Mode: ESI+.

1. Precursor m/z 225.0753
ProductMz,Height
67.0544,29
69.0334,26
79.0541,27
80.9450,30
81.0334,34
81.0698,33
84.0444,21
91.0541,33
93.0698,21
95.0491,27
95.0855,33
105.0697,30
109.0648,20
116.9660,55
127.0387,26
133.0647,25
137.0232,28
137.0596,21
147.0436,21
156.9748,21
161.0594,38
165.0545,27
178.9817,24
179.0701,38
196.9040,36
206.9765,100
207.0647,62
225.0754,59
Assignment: Neutral losses: H2O to 207.0647, CH2O2 to 179.0701, C2H4O2 to 165.0545, CH2O2 + H2O to 161.0594. By mass alone: 137.0596 C8H9O2+, 127.0387 C6H7O3+, 109.0648 C7H9O+, 105.0697 C8H9+, 95.0855 C7H11+, 95.0491 C6H7O+, 93.0698 C7H9+, 91.0541 C7H7+, 84.0444 C4H6NO+, 81.0698 C6H9+, 81.0334 C5H5O+, 79.0541 C6H7+, 69.0334 C4H5O+, 67.0544 C5H7+. Often a marker: 91.0541 (benzyl or tropylium), 84.0444 (glutamate or glutamine fragment); isomers are possible. Formula: undetermined. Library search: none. Observed at 6.7 min.

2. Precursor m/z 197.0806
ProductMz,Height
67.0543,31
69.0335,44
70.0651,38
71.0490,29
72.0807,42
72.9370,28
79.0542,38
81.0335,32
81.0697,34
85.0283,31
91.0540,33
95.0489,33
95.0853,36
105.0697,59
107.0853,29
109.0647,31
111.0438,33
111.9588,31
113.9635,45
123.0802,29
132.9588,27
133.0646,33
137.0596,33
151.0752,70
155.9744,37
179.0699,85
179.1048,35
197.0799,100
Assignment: Neutral losses: H2O to 179.0699, CH2O2 to 151.0752, C2H4O2 to 137.0596, CH2O2 + H2O to 133.0646. By mass alone: 151.0752 C9H11O2+, 137.0596 C8H9O2+, 123.0802 C8H11O+, 111.0438 C6H7O2+, 109.0647 C7H9O+, 107.0853 C8H11+, 105.0697 C8H9+, 95.0853 C7H11+, 95.0489 C6H7O+, 91.0540 C7H7+, 85.0283 C4H5O2+, 81.0697 C6H9+, 81.0335 C5H5O+, 79.0542 C6H7+, 71.0490 C4H7O+, 69.0335 C4H5O+, 67.0543 C5H7+. Often a marker: 91.0540 (benzyl or tropylium); isomers are possible. Formula: undetermined. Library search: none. Observed at 6.1 min.

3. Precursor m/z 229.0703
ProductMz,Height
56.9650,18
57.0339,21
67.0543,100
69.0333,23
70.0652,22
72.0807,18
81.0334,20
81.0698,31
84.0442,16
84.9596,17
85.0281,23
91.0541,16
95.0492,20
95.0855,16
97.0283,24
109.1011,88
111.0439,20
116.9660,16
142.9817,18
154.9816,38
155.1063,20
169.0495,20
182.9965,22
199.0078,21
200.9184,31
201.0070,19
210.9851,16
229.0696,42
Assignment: Neutral losses: C2H4O2 to 169.0495, C5H8O4 to 97.0283. By mass alone: 169.0495 C8H9O4+, 111.0439 C6H7O2+, 97.0283 C5H5O2+, 95.0855 C7H11+, 95.0492 C6H7O+, 91.0541 C7H7+, 85.0281 C4H5O2+, 84.0442 C4H6NO+, 81.0698 C6H9+, 81.0334 C5H5O+, 70.0652 C4H8N+, 69.0333 C4H5O+, 67.0543 C5H7+, 57.0339 C3H5O+. Often a marker: 91.0541 (benzyl or tropylium), 84.0442 (glutamate or glutamine fragment), 70.0652 (proline immonium); isomers are possible. Formula: undetermined. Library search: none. Observed at 7.0 min.

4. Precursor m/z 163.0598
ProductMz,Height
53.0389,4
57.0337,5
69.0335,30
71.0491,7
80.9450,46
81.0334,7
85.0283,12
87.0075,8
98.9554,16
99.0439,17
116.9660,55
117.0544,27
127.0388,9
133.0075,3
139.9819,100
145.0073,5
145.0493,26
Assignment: Ion formula C6H11O5+; adduct and structure open. Much of the strong signal is not assigned to this ion. Observed at 6.8 min.

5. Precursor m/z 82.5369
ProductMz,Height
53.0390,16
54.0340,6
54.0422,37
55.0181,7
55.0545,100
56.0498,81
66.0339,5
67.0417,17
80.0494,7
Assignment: Formula: undetermined. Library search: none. Observed at 5.9 min.

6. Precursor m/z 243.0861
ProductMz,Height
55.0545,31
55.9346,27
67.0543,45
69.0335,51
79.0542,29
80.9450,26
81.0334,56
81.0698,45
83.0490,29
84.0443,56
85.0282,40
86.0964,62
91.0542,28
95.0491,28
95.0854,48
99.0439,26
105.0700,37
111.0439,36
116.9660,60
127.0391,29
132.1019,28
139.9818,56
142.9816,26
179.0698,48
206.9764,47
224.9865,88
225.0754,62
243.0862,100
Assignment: Neutral losses: H2O to 225.0754, CH2O2 + H2O to 179.0698, C6H10O5 to 81.0334, C6H8O6 to 67.0543. By mass alone: 127.0391 C6H7O3+, 111.0439 C6H7O2+, 105.0700 C8H9+, 99.0439 C5H7O2+, 95.0854 C7H11+, 95.0491 C6H7O+, 91.0542 C7H7+, 85.0282 C4H5O2+, 84.0443 C4H6NO+, 83.0490 C5H7O+, 81.0698 C6H9+, 81.0334 C5H5O+, 79.0542 C6H7+, 69.0335 C4H5O+, 67.0543 C5H7+, 55.0545 C4H7+. Often a marker: 91.0542 (benzyl or tropylium), 84.0443 (glutamate or glutamine fragment); isomers are possible. Formula: undetermined. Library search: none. Observed at 6.9 min.

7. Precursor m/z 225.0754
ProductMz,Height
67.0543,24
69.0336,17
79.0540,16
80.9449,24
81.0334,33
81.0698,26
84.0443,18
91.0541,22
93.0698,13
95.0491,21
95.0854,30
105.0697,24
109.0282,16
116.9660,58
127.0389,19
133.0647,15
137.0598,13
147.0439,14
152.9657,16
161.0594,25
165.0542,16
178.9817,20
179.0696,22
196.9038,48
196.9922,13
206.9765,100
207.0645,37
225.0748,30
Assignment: Neutral losses: H2O to 207.0645, CH2O2 to 179.0696, C2H4O2 to 165.0542, CH2O2 + H2O to 161.0594. By mass alone: 137.0598 C8H9O2+, 127.0389 C6H7O3+, 109.0282 C6H5O2+, 105.0697 C8H9+, 95.0854 C7H11+, 95.0491 C6H7O+, 93.0698 C7H9+, 91.0541 C7H7+, 84.0443 C4H6NO+, 81.0698 C6H9+, 81.0334 C5H5O+, 79.0540 C6H7+, 69.0336 C4H5O+, 67.0543 C5H7+. Often a marker: 91.0541 (benzyl or tropylium), 84.0443 (glutamate or glutamine fragment); isomers are possible. Formula: undetermined. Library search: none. Observed at 7.1 min.

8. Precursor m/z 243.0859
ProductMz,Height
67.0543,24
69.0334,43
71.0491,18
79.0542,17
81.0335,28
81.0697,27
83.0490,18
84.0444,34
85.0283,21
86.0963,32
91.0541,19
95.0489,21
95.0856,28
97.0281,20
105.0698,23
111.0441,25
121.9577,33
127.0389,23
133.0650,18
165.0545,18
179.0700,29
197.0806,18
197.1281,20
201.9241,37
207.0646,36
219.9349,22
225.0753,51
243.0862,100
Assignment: Neutral losses: H2O to 225.0753, 2 H2O to 207.0646, CH2O2 + H2O to 179.0700, C6H10O5 to 81.0335. By mass alone: 127.0389 C6H7O3+, 111.0441 C6H7O2+, 105.0698 C8H9+, 97.0281 C5H5O2+, 95.0856 C7H11+, 95.0489 C6H7O+, 91.0541 C7H7+, 85.0283 C4H5O2+, 84.0444 C4H6NO+, 83.0490 C5H7O+, 81.0697 C6H9+, 81.0335 C5H5O+, 79.0542 C6H7+, 71.0491 C4H7O+, 69.0334 C4H5O+, 67.0543 C5H7+. Often a marker: 91.0541 (benzyl or tropylium), 84.0444 (glutamate or glutamine fragment); isomers are possible. Formula: undetermined. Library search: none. Observed at 5.9 min.

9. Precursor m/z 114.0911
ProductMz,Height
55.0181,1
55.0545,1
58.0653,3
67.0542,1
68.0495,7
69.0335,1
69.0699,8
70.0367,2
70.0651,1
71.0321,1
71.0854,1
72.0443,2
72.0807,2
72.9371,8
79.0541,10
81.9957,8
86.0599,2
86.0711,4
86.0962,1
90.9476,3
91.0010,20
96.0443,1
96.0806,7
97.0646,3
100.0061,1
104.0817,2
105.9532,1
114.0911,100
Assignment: Ion formula C6H12NO+; adduct and structure open. May be an in-source fragment. Observed at 5.9 min.

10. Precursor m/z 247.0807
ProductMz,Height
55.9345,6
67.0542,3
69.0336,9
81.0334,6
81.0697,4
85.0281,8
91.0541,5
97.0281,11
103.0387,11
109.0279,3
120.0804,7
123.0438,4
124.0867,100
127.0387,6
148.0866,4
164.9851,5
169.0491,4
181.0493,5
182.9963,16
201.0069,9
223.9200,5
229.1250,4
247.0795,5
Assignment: Tentative composition C10H15O7+. The call may need more than this one scan. Much of the strong signal is not assigned to this ion. Observed at 6.2 min.

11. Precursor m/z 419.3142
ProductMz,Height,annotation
57.0701,54,C4H9+
71.0855,75,C5H11+
85.1010,49,C6H13+
86.0961,6,
149.0230,100,C8H5O3+
177.0449,5,
277.2037,5,
Assignment: Ion C26H43O4+, likely [M+H]+ of C26H42O4; structure open. Likely class: Benzene and substituted derivatives. Observed at 6.0 min.
Chance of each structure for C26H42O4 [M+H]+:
  Diisononyl phthalate, CC(C)CCCCCCOC(=O)c1ccccc1C(=O)OCCCCCCC(C)C (30%)
  Bis(3,5,5-trimethylhexyl) phthalate, CC(CCOC(=O)c1ccccc1C(=O)OCCC(C)CC(C)(C)C)CC(C)(C)C (5%)
  bis(2,4-dimethylheptyl) benzene-1,2-dicarboxylate, CCCC(C)CC(C)COC(=O)c1ccccc1C(=O)OCC(C)CC(C)CCC (3%)
  other (62%)

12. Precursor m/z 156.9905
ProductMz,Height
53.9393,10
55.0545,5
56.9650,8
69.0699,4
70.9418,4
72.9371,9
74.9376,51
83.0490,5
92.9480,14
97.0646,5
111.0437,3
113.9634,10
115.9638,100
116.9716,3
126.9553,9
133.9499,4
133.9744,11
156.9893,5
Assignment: Reads as inorganic or metal-containing ion. Observed at 6.4 min.

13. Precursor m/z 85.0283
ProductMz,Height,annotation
55.0181,2,C3H3O+ loss of CH2O
56.0497,3,
56.9650,1,
57.0337,17,C3H5O+ loss of CO
57.0531,5,
57.0701,1,
67.0543,2,
71.9518,1,
85.0283,100,precursor
Assignment: Ion C4H5O2+, likely [M+H]+ of C4H4O2; structure open. This scan alone may not settle the call. Observed at 6.7 min.
Chance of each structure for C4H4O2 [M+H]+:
  2(5H)-Furanone, O=C1C=CCO1 (16%)
  2-methoxycycloprop-2-en-1-one, COc1cc1=O (3%)
  other (81%)

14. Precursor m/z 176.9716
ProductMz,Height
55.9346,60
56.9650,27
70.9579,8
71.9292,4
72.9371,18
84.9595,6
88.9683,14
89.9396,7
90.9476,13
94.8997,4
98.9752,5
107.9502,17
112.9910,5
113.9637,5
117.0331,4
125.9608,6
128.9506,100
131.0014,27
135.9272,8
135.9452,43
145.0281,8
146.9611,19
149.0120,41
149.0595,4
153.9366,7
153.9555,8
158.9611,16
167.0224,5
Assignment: Reads as inorganic or metal-containing ion. Observed at 6.8 min.

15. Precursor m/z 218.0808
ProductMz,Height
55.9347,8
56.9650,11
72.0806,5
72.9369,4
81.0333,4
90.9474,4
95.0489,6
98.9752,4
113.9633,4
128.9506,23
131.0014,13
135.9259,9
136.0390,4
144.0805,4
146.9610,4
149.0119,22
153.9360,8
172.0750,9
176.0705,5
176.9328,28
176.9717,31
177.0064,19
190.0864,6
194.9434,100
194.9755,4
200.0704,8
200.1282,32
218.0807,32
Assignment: Tentative composition C12H12NO3+. The call may need more than this one scan. Much of the strong signal is not assigned to this ion. Observed at 6.6 min.

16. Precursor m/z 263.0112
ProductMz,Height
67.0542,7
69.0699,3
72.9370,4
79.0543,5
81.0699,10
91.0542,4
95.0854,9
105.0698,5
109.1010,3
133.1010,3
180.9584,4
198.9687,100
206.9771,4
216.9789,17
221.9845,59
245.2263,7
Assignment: Likely iron adduct ion: FeC10H11N2O3+. Observed at 6.5 min.

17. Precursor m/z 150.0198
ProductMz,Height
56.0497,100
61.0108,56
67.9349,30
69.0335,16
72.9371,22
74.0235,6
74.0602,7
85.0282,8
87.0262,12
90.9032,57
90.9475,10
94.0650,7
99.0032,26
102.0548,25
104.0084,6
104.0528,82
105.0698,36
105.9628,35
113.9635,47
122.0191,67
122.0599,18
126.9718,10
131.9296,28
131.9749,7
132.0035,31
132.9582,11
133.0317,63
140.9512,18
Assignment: Neutral losses: C3H9N to 90.9475. By mass alone: 85.0282 C4H5O2+, 74.0235 C2H4NO2+. Formula: undetermined. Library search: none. Observed at 6.5 min.

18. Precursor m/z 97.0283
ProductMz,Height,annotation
53.0025,3,C3HO+ loss of C2H4O
55.0182,1,
55.0545,2,
55.9346,2,
69.0335,36,C4H5O+ loss of CO
69.0699,1,
71.0128,4,C3H3O2+ loss of C2H2
77.0009,2,
79.0541,2,
80.0130,1,
86.0063,7,
97.0283,100,precursor
Assignment: Ion C5H5O2+, likely [M+H]+ of C5H4O2; structure open. This scan alone may not settle the call. Observed at 7.0 min.
Chance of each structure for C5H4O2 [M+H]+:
  4-Pyrone, O=c1ccocc1 (13%)
  4-Cyclopentene-1,3-dione, O=C1C=CC(=O)C1 (3%)
  2-Pyrone, O=c1cccco1 (3%)
  C#CC(=O)C=CO (in silico) (3%)
  other (78%)

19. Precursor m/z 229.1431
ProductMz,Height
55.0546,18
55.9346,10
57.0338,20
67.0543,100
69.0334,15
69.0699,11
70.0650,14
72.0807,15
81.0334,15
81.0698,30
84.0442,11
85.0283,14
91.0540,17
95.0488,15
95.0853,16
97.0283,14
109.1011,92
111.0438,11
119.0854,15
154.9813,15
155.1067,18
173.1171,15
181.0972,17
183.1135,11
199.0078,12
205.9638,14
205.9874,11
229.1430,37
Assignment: By mass alone: 173.1171 C9H17O3+, 155.1067 C9H15O2+, 111.0438 C6H7O2+, 109.1011 C8H13+, 97.0283 C5H5O2+, 95.0853 C7H11+, 95.0488 C6H7O+, 85.0283 C4H5O2+, 81.0698 C6H9+, 81.0334 C5H5O+, 72.0807 C4H10N+, 70.0650 C4H8N+, 69.0699 C5H9+, 69.0334 C4H5O+, 67.0543 C5H7+, 57.0338 C3H5O+, 55.0546 C4H7+. Formula: undetermined. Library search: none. Observed at 6.6 min.

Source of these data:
Source: Mus musculus
Mass spectrometer: Q Exactive
Preparation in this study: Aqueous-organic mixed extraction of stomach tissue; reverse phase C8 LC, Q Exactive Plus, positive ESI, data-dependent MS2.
Material: stomach tissue
Method: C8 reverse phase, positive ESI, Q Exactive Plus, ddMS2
Data set: Mice GIMap Stomach Positive
